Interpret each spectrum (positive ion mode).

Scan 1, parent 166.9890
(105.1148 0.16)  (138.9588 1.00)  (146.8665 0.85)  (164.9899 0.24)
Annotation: Likely inorganic or metal-containing ion. RT 77 s.

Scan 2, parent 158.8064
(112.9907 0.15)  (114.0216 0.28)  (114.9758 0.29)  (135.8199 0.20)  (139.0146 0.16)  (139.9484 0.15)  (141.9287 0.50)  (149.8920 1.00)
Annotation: Likely inorganic or metal-containing ion. RT 1138 s.

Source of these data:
Source: Fungi
Mass spectrometer: amaZon X
Preparation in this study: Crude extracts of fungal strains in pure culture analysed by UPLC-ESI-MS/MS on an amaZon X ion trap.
Method: UPLC-ESI-MS/MS, amaZon X
Material: crude extract of pure fungal culture
Setting: root endosphere isolate
Title: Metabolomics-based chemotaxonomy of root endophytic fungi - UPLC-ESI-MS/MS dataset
Tags: Endophytes, Fungi
